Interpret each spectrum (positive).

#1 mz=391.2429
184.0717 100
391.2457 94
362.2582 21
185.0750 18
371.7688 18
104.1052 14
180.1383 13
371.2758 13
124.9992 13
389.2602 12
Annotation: Low-mass fragments fit 104.1052 C5H14NO+. Formula: undetermined. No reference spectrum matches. Eluted at 9.5 min.

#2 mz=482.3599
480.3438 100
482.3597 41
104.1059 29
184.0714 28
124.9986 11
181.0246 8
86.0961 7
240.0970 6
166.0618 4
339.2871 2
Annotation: Fragments: 240.0970 C8H19NO5P+, 184.0714 C5H15NO4P+, 181.0246 C5H10O5P+, 124.9986 C2H6O4P+, 104.1059 C5H14NO+, 86.0961 C5H12N+. Likely the lipid LPC O-16:0 (C24H52NO6P, [M+H]+). Eluted at 8.7 min.

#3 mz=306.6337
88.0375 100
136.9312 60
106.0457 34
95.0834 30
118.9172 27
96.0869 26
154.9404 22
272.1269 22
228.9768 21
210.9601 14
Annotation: Low-mass fragments fit 88.0375 C3H6NO2+. Formula: undetermined. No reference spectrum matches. Eluted at 8.9 min.

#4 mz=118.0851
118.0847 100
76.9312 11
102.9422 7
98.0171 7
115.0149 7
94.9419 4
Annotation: Best ion formula, uncertain: C5H12NO2+. A better scan would help confirm this. Eluted at 8.9 min.

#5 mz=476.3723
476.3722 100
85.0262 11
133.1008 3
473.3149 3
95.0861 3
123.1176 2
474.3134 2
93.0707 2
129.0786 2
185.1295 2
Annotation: Low-mass fragments fit 133.1008 C10H13+. Formula: undetermined. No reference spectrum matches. Eluted at 9.0 min.

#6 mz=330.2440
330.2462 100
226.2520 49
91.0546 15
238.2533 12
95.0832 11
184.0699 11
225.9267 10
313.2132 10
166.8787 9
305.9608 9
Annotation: Low-mass fragments fit 91.0546 C7H7+. Possible markers: 91.0546 (benzyl or tropylium). Formula candidates: C21H32NO2+ (score 0.15, explains 26%). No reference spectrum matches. Eluted at 9.0 min.

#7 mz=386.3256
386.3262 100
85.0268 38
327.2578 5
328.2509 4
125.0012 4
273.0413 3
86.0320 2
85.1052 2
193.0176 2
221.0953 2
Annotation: Best ion formula, uncertain: C22H44NO4+. Likely class: Fatty Acyls. Confidence 0.59. Eluted at 8.4 min.

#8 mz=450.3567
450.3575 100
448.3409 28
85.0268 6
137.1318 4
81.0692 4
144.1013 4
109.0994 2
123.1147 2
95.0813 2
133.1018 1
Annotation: Assigned ions: 137.1318 C10H17+, 85.0268 C4H5O2+. Best ion formula, uncertain: C27H48NO4+. Eluted at 8.6 min.

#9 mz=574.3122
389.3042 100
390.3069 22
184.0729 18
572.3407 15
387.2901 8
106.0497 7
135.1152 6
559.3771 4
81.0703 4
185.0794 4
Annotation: Main product ions: 389.3042 C25H41O3+, 106.0497 C3H8NO3+. Likely the lipid LPS 22:4 (C28H48NO9P, [M+H]+). Confidence 0.75. Eluted at 8.7 min.

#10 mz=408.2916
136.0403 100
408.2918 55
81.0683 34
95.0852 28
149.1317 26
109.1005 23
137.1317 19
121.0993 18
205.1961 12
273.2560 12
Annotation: Fragment formulas: 149.1317 C11H17+, 109.1005 C8H13+, 95.0852 C7H11+, 81.0683 C6H9+. The ion is C24H42NO2S+. Likely class: Prenol lipids. Confidence 0.96. Eluted at 8.9 min.

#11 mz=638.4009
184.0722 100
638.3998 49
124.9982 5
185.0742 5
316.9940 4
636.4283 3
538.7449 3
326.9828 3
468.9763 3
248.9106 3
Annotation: Fragment formulas: 184.0722 C5H15NO4P+, 124.9982 C2H6O4P+. A weak lead: PC 23:1;O2, C31H60NO10P, [M+H]+. Confidence 0.80. Eluted at 9.4 min.

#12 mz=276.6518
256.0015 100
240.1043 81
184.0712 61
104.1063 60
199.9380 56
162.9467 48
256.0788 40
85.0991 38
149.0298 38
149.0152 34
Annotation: Formula: undetermined. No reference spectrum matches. Eluted at 8.4 min.

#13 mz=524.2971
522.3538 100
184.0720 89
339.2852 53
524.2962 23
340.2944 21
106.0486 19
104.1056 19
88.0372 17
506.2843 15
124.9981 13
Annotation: Precursor loses H2O to 506.2843. Main product ions: 339.2852 C21H39O3+, 184.0720 C5H15NO4P+. The ion is C24H47NO9P+. Likely class: Glycerophospholipids. Confidence 1.00. Eluted at 8.8 min.

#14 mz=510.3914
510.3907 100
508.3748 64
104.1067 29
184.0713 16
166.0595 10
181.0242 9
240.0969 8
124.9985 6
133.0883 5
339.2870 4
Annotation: The ion is C26H57NO6P+. Eluted at 9.5 min.

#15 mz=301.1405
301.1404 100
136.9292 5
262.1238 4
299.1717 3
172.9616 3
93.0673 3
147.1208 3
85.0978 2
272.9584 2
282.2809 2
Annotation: The ion is C16H22NaO4+. Another ion of the same compound would help confirm this. Eluted at 9.0 min.

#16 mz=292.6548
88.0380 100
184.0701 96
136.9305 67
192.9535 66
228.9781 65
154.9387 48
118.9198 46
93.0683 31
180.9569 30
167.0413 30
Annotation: Low-mass fragments fit 88.0380 C3H6NO2+. Formula: undetermined. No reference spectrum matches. Eluted at 8.5 min.

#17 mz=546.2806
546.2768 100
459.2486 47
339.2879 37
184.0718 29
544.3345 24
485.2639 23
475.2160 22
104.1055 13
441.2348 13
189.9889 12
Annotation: Likely the lipid LPS 18:1 (C24H46NO9P, [M+Na]+). Another ion of the same compound would help confirm this. Confidence 0.87. Eluted at 8.7 min.

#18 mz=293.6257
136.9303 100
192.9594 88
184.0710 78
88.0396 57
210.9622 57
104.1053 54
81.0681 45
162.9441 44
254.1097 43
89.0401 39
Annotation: Low-mass fragments fit 88.0396 C3H6NO2+. Formula: undetermined. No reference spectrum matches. Eluted at 8.5 min.

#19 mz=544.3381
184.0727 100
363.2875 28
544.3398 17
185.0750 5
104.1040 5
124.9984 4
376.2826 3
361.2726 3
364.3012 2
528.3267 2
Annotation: Peaks explained: 363.2875 C23H39O3+, 184.0727 C5H15NO4P+. C28H51NO7P+; most likely C28H50NO7P as [M+H]+. No structure assigned. Likely class: Glycerophospholipids. Confidence 0.92. Eluted at 8.4 min.

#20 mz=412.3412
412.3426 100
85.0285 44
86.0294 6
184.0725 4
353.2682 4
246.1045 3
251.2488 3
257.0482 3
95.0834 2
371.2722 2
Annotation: Best ion formula, uncertain: C24H46NO4+. Likely class: Fatty Acyls. Confidence 0.82. Eluted at 8.6 min.

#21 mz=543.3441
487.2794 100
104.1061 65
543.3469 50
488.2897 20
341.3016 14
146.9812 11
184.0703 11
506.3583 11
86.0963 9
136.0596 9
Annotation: Precursor loses C4H8 to 487.2794. Low-mass fragments fit 104.1061 C5H14NO+, 86.0963 C5H12N+. Possible markers: 104.1061 (choline). Formula candidates: C28H51N2O6S+ (score 0.23, explains 63%). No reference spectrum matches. Eluted at 9.3 min.

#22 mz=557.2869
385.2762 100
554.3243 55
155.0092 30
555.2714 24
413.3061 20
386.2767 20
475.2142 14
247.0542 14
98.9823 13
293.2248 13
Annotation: Fragments: 293.2248 C22H29+, 155.0092 C3H8O5P+, 98.9823 H4O4P+. Best ion formula, uncertain: C28H46O9P+. Eluted at 8.7 min.

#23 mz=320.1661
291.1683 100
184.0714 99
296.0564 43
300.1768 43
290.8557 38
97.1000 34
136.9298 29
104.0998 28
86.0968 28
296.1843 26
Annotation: Low-mass fragments fit 97.1000 C7H13+, 86.0968 C5H12N+. Formula: undetermined. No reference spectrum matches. Eluted at 9.2 min.

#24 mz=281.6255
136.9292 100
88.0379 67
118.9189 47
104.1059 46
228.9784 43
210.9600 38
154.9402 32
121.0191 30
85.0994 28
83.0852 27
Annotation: Formula: undetermined. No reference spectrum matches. Eluted at 8.7 min.

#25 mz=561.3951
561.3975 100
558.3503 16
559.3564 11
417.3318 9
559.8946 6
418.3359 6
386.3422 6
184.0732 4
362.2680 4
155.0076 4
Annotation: Best ion formula, uncertain: C28H58NaO9+. Another ion of the same compound would help confirm this. Eluted at 9.3 min.

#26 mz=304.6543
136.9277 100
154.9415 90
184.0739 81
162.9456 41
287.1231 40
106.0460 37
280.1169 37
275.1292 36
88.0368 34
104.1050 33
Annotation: Low-mass fragments fit 104.1050 C5H14NO+. Possible markers: 104.1050 (choline). Formula: undetermined. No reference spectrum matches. Eluted at 8.4 min.

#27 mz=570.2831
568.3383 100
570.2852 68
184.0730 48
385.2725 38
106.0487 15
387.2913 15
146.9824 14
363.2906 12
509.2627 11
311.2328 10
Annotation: Low-mass fragments fit 106.0487 C3H8NO3+. Formula: undetermined. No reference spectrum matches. Eluted at 8.4 min.

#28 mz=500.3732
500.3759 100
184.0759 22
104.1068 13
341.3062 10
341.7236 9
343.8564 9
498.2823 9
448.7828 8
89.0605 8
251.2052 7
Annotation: Low-mass fragments fit 104.1068 C5H14NO+. Possible markers: 104.1068 (choline). Formula: undetermined. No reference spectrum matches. Eluted at 9.0 min.

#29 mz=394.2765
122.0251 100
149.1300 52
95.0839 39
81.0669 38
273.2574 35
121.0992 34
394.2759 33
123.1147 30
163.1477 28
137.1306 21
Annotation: Assigned ions: 123.1147 C9H15+, 122.0251 C3H8NO2S+, 121.0992 C9H13+, 95.0839 C7H11+. [M+H]+ of C23H39NO2S; a weak lead is S-geranylgeranyl-cysteine, CC(C)=CCCC(C)=CCCC(C)=CCCC(C)=CCSCC(N)C(=O)O or something close to it. Likely class: Prenol lipids. Confidence 0.51. Eluted at 8.5 min.
Candidates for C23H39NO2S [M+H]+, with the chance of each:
- S-geranylgeranyl-cysteine, CC(C)=CCCC(C)=CCCC(C)=CCCC(C)=CCSCC(N)C(=O)O (0.34)
- CC(C)=CCCC(C)=CCC(C=C(C)CCC=C(C)C)SCC(N)C(=O)O (0.06)
- CC(C)=CCCC(C)=CCCC(C)=CCCC(C)=CCNC(CS)C(=O)O (0.05)
- CC(C)=CCCC(C)=CCCC(C)=CCCC(C)=CCOC(=O)C(N)CS (0.03)
- none of these (0.52)

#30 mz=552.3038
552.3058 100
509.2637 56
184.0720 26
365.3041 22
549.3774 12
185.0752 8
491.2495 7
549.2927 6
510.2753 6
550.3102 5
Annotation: Main product ions: 509.2637 C25H43NaO7P+, 491.2495 C25H41NaO6P+, 365.3041 C23H41O3+. Likely the lipid LPE 22:4 (C27H48NO7P, [M+Na]+). Confidence 0.81. Eluted at 8.8 min.

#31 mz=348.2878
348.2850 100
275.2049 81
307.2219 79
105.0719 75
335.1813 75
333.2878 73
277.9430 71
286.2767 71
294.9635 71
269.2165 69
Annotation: Best ion formula, uncertain: C22H38NO2+. Much of the strong signal is not assigned to this ion. Eluted at 9.4 min.

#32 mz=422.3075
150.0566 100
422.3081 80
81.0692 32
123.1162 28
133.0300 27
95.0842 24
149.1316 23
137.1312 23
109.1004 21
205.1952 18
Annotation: Main product ions: 150.0566 C5H12NO2S+, 123.1162 C9H15+, 81.0692 C6H9+. Best ion formula, uncertain: C25H44NO2S+. Confidence 0.54. Eluted at 9.2 min.
Candidates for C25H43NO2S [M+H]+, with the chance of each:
- CSCCC(NCC=C(C)CCC=C(C)CCC=C(C)CCC=C(C)C)C(=O)O (in silico) (0.12)
- none of these (0.88)

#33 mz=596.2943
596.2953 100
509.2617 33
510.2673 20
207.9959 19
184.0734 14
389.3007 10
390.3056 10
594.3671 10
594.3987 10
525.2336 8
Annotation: A weak lead: LPS 22:4, C28H48NO9P, [M+Na]+. Confidence 0.53. Eluted at 8.9 min.

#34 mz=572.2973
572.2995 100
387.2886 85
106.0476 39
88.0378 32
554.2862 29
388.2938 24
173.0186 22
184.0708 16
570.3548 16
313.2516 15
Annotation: Precursor loses H2O to 554.2862. Low-mass fragments fit 88.0378 C3H6NO2+. Formula: undetermined. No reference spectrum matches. Eluted at 8.6 min.

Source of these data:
Sample origin: Mus musculus
MS platform: Bruker impact HD (Q-TOF)
Time: embryonic day 15.5
Project: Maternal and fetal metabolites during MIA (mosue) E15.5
Keywords: pregnancy, microbiome, fetomaternal, E15.5
MassIVE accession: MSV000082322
